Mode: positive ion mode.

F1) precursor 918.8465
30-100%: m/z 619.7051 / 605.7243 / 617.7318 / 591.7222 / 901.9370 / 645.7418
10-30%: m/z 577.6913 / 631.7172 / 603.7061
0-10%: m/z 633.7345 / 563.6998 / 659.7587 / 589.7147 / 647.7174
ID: Best ion formula, uncertain: C58H112NO6+. RT 72.2 min.

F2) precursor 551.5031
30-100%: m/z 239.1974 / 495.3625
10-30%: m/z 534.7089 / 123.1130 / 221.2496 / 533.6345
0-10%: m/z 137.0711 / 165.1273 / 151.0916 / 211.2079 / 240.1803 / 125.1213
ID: Best ion formula, uncertain: C35H67O4+. This scan alone may not settle the call. RT 72.2 min.

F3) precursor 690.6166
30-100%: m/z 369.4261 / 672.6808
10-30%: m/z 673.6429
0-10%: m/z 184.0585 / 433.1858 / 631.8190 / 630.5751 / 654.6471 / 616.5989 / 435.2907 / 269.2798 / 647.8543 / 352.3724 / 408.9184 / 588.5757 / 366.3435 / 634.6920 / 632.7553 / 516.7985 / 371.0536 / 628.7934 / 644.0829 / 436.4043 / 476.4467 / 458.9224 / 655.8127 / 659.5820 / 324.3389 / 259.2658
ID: Best ion formula, uncertain: C47H80NO2+. This scan alone may not settle the call. Some main peaks are unassigned, so the spectrum may be mixed. RT 72.2 min.

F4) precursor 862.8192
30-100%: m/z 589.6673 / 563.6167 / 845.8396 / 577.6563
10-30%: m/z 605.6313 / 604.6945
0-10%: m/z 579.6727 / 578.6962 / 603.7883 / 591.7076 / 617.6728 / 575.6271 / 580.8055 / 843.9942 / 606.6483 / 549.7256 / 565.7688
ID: Best ion formula, uncertain: C55H108NO5+. This scan alone may not settle the call. RT 72.2 min.

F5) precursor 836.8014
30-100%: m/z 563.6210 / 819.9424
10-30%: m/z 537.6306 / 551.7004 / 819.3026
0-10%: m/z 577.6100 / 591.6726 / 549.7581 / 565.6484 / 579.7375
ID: Best ion formula, uncertain: C53H106NO5+. This scan alone may not settle the call. RT 72.3 min.

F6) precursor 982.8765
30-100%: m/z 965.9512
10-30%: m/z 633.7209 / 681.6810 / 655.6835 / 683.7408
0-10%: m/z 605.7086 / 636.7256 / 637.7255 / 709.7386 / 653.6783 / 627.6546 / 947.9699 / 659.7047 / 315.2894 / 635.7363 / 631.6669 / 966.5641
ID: Best ion formula, uncertain: C63H116NO6+. This scan alone may not settle the call. Some main peaks are unassigned, so the spectrum may be mixed. RT 72.3 min.

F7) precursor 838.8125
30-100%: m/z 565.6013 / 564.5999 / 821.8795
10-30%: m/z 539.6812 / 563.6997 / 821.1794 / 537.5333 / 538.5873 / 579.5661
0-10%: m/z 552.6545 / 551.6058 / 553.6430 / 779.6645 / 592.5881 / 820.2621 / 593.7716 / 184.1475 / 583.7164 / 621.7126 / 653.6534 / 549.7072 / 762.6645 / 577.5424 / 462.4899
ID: Best ion formula, uncertain: C53H106NO5+. What was isolated is the M+2 isotope of that ion. RT 72.3 min.

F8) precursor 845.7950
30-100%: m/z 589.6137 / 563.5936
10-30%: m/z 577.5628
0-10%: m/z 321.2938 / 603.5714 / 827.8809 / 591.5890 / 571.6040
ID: Best ion formula, uncertain: C55H105O5+. This scan alone may not settle the call. RT 72.3 min.

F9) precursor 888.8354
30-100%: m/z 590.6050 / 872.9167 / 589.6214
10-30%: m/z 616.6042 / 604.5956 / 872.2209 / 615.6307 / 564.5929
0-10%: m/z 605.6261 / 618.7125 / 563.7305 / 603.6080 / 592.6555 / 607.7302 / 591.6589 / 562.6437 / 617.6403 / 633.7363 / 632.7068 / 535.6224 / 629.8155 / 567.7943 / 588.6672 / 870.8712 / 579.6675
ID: Best ion formula, uncertain: C57H110NO5+. This scan alone may not settle the call. RT 72.4 min.

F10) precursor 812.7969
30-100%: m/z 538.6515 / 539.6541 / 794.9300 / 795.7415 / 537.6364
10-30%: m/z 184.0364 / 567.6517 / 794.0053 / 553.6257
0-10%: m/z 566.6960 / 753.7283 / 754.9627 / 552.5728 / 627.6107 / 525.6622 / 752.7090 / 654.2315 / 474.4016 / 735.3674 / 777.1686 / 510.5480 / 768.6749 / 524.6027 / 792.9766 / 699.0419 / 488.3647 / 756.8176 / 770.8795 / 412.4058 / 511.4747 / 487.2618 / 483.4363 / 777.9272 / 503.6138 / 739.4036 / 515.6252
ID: Best ion formula, uncertain: C51H104NO5+. What was isolated is the M+2 isotope of that ion. RT 72.4 min.

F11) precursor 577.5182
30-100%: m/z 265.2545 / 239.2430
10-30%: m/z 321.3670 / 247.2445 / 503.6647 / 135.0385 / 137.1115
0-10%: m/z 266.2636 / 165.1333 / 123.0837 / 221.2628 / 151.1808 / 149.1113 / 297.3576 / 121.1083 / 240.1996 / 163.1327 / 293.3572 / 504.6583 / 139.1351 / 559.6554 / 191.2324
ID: Best ion formula, uncertain: C37H69O4+. This scan alone may not settle the call. RT 72.5 min.

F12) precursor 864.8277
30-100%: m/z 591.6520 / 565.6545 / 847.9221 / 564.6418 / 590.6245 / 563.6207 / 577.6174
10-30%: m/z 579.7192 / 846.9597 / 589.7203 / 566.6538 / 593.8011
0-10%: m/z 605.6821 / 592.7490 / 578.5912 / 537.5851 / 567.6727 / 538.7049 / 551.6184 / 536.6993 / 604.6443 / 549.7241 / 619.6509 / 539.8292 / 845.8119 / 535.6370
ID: Best ion formula, uncertain: C55H108NO5+. What was isolated is the M+2 isotope of that ion. RT 72.5 min.

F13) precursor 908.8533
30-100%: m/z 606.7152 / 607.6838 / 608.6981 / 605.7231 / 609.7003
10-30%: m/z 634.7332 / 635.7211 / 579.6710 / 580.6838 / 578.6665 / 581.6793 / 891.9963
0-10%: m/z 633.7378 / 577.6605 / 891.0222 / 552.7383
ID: Best ion formula, uncertain: C57H112NO6+. What was isolated is the M+2 isotope of that ion. RT 72.5 min.

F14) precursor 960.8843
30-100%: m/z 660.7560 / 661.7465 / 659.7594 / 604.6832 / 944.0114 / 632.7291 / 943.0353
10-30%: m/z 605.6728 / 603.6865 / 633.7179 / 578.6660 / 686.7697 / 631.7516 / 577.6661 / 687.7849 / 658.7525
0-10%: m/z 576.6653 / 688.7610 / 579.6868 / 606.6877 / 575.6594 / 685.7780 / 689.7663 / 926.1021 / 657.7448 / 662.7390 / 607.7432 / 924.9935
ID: Ion formula C61H116NO6+; adduct and structure open. What was isolated is the M+2 isotope of that ion. RT 72.5 min.

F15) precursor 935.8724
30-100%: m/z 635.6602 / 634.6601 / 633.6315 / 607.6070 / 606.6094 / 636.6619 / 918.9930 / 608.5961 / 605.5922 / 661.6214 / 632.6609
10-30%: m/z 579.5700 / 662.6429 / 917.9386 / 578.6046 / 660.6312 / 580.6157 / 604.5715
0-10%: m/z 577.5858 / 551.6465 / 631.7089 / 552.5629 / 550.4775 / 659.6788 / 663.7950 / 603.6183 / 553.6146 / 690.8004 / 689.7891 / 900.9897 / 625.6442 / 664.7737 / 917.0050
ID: Best ion formula, uncertain: C58H115N2O6+. RT 72.5 min.

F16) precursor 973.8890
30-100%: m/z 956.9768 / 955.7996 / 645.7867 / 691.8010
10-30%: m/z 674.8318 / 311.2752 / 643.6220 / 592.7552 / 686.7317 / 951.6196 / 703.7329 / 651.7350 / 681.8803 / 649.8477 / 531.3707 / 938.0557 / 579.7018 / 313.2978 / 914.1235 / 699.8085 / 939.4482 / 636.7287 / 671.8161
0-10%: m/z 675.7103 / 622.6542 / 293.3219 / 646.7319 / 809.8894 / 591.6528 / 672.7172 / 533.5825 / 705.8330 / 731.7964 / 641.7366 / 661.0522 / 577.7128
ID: Best ion formula, uncertain: C61H117N2O6+. Another ion of the same compound would help confirm this. RT 72.5 min.

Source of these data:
Sample origin: Homo sapiens
Instrument: LTQ Orbitrap Velos
Treatment: MERS-CoV expressing RFP infection
Material: Calu-3 2B4 cells
Method: lipidomics, positive mode
Time: 3 hours
Title: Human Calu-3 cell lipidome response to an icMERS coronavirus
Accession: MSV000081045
